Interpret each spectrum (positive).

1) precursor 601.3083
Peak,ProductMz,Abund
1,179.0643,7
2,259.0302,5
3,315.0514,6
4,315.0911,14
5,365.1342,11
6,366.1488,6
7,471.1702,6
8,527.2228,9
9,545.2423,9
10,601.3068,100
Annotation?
Best ion formula, uncertain: C28H51NaO10P+. This scan alone may not settle the call. Observed at 450 s.

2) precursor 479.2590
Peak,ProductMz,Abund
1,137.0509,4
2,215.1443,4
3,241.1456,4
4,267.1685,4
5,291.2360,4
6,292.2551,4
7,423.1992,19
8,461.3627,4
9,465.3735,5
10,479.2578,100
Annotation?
Best ion formula, uncertain: C24H40NaO8+. Observed at 450 s.

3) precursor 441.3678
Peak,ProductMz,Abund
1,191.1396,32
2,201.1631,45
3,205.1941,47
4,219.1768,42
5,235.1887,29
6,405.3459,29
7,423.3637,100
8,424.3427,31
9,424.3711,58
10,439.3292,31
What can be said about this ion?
Best ion formula, uncertain: C30H49O2+. This scan alone may not settle the call. Observed at 452 s.

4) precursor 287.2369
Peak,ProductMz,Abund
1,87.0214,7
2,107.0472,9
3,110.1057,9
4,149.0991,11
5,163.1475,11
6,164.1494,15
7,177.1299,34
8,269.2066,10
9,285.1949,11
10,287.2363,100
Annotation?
Best ion formula, uncertain: C20H31O+. This scan alone may not settle the call. Observed at 452 s.

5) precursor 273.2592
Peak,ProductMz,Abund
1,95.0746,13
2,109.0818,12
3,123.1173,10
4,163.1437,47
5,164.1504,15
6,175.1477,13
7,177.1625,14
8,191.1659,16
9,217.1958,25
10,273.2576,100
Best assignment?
Best ion formula, uncertain: C20H33+. Observed at 452 s.

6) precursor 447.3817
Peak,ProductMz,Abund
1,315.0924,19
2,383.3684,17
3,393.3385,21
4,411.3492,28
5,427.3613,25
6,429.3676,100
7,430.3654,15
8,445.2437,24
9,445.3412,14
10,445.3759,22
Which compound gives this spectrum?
Best ion formula, uncertain: C29H51O3+. Observed at 455 s.

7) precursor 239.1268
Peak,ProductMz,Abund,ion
1,85.0833,12,
2,95.0847,22,C7H11+
3,96.0811,10,
4,97.1022,13,C7H13+
5,99.0426,10,C5H7O2+
6,105.0234,15,
7,109.1014,23,C8H13+
8,113.0586,11,C6H9O2+
9,123.0941,12,
10,163.0752,100,C10H11O2+ (C3H8O2 lost)
Identity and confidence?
Likely formula C13H18O4 ([M+H]+, ion C13H19O4+). Likely class: Benzene and substituted derivatives. This scan alone may not settle the call. Observed at 455 s.

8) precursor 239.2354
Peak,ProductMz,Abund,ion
1,83.0849,30,C6H11+
2,85.0989,38,
3,95.0861,100,C7H11+
4,97.1008,41,C7H13+
5,105.0357,11,
6,109.1019,60,C8H13+
7,123.1099,21,
8,137.1324,22,C10H17+
9,163.0747,68,
10,239.2377,42,C16H31O+ (precursor)
Best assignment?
Likely formula C16H30O ([M+H]+, ion C16H31O+). This scan alone may not settle the call. Observed at 457 s.

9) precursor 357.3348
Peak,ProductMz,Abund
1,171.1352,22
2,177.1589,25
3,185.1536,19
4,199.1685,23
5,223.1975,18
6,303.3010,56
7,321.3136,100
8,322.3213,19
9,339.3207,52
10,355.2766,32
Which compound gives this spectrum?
Best ion formula, uncertain: C22H45O3+. Observed at 458 s.

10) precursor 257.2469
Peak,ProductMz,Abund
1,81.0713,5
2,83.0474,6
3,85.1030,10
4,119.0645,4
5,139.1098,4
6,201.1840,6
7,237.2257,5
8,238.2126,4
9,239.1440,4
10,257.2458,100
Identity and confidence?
Best ion formula, uncertain: C16H33O2+. Observed at 459 s.

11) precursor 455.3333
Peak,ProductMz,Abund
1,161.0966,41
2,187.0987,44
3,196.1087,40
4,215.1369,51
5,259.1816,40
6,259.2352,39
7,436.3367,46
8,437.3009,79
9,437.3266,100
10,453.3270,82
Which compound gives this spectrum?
The ion is C24H48NaO6+. Another ion of the same compound would help confirm this. Some main peaks are unassigned, so the spectrum may be mixed. Observed at 460 s.

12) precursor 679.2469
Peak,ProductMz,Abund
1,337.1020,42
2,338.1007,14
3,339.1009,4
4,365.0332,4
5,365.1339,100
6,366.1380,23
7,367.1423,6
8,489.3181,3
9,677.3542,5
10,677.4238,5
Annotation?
Formula candidates: C29H43O18+ (score 0.17, explains 77%). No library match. Observed at 462 s.

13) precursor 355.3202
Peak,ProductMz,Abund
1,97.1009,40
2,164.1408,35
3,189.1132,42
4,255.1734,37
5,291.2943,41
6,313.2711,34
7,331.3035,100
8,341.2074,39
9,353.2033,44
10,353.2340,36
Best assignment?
Fragments with one fitting formula: 97.1009 C7H13+. No confident formula. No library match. Observed at 462 s.

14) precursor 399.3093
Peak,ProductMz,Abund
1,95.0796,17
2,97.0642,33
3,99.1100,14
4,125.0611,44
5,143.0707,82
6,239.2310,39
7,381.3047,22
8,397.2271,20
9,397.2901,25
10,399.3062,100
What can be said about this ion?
Best ion formula, uncertain: C23H43O5+. Observed at 462 s.

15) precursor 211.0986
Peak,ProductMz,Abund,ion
1,105.0338,28,
2,106.0413,11,
3,123.0444,11,
4,149.0627,100,C6H13O2S+ (C2H6O2 lost)
5,150.0655,8,
6,167.0605,5,
7,188.9256,8,
8,203.0136,12,
Best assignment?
Best ion formula, uncertain: C8H19O4S+. This scan alone may not settle the call. Observed at 465 s.

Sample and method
Sample origin: Homo sapiens
Mass spectrometer: maXis
Method: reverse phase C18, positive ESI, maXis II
Treatment: decomposition of donor body outdoors
Extract: 80% methanol
Material: skin swab
Clinical group: deceased
Study: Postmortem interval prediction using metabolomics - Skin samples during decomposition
